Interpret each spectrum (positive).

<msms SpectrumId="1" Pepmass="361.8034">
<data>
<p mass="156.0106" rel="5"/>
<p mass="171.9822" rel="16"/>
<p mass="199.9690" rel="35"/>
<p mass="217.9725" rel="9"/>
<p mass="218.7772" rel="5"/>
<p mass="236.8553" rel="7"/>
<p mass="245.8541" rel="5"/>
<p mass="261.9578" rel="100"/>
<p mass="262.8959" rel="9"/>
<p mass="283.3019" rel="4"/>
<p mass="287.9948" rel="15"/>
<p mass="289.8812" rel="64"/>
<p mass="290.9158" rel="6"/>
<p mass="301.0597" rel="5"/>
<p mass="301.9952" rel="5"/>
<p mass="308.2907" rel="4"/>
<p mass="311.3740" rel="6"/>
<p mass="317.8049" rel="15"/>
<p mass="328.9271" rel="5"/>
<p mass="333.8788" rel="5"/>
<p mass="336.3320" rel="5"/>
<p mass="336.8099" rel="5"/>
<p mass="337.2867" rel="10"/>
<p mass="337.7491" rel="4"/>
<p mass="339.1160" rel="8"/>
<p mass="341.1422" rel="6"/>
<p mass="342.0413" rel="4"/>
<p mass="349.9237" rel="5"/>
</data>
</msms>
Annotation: Likely inorganic or metal-containing ion. (p = 0.65). RT 18.4 min.

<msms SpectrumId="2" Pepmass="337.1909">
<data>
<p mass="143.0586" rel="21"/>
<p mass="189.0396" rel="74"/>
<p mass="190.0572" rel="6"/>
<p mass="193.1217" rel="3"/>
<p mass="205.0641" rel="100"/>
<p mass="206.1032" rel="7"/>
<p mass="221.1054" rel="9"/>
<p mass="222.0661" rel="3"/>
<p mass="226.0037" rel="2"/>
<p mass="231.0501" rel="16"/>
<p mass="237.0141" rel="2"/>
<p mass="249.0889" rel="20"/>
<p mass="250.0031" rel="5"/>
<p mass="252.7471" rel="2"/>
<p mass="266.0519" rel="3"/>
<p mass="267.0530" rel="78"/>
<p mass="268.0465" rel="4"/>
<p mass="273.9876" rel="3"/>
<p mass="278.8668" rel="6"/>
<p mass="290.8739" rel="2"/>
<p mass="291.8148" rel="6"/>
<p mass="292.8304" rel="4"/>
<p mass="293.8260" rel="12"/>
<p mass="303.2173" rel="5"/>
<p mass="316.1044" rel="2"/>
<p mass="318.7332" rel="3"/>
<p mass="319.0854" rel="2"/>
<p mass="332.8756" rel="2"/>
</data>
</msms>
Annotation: Assigned ions: 249.0889 C17H13O2+, 221.1054 C15H13N2+, 205.0641 C15H9O+. Best ion formula, uncertain: C21H25N2O2+. Some main peaks are unassigned, so the spectrum may be mixed. RT 18.7 min.

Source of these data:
Source: Fungi
Instrument: amaZon X
Preparation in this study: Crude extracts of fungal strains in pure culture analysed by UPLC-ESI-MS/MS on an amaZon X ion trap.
Sample: setting: root endosphere isolate; method: UPLC-ESI-MS/MS, amaZon X; material: crude extract of pure fungal culture
Data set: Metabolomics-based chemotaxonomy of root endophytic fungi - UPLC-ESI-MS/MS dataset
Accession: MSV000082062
